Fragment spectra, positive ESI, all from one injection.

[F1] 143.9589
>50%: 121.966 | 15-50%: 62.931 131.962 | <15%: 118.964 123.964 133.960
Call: Reads as inorganic or metal-containing ion. It comes off at 12.4 min.

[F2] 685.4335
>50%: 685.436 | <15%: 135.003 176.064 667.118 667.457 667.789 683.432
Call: Ion formula C42H63NaO4P+; adduct and structure open. This ion alone may not settle the call. It comes off at 11.8 min.

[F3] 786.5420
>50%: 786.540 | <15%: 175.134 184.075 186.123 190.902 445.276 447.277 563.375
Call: Ion formula probably C46H77NO7P+. This scan alone may not settle the call. It comes off at 10.1 min.

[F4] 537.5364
>50%: 282.280 [C18H36NO+] | 15-50%: 283.283 299.306 [C18H39N2O+] | <15%: 281.295 [C18H37N2+] 300.310 310.309 535.322 537.535 [precursor]
Call: Tentatively N-[2-(hexadecanoylamino)ethyl]hexadecanamide, CCCCCCCCCCCCCCCC(=O)NCCNC(=O)CCCCCCCCCCCCCCC or a related isomer (C34H68N2O2, [M+H]+). It comes off at 12.0 min.
Candidates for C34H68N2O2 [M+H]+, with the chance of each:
N-[2-(hexadecanoylamino)ethyl]hexadecanamide, CCCCCCCCCCCCCCCC(=O)NCCNC(=O)CCCCCCCCCCCCCCC: 0.68
none of these: 0.32

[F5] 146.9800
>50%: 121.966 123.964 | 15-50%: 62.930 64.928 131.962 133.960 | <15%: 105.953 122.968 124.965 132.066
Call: Reads as inorganic or metal-containing ion. It comes off at 13.1 min.

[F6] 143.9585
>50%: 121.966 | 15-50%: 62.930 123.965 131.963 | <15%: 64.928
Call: Reads as inorganic or metal-containing ion. It comes off at 12.6 min.

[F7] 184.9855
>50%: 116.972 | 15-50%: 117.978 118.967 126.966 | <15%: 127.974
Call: Reads as inorganic or metal-containing ion. It comes off at 11.2 min.

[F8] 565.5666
>50%: 282.278 [C18H36NO+] 310.310 [C20H40NO+] | 15-50%: 283.280 299.305 [C18H39N2O+] 309.326 [C20H41N2+] 311.316 327.338 | <15%: 226.950 281.296 [C18H37N2+] 565.570 [precursor]
Call: Tentatively N-[2-(hexadecanoylamino)ethyl]octadecanamide, CCCCCCCCCCCCCCCCCC(=O)NCCNC(=O)CCCCCCCCCCCCCCC or a related isomer (C36H72N2O2, [M+H]+). Class: Fatty Acyls. It comes off at 13.1 min.
Candidates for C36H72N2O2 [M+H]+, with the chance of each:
N-[2-(hexadecanoylamino)ethyl]octadecanamide, CCCCCCCCCCCCCCCCCC(=O)NCCNC(=O)CCCCCCCCCCCCCCC: 0.55
none of these: 0.45

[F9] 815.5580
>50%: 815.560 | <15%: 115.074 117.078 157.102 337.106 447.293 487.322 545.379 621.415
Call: Ion formula probably C48H80O8P+. This ion alone may not settle the call. It comes off at 10.3 min.

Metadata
Source given for the study: food metagenome
Instrument: maXis
Run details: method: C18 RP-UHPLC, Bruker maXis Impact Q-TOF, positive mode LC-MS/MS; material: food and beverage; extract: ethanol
Data set: Global Foodomics dataset 3500
MassIVE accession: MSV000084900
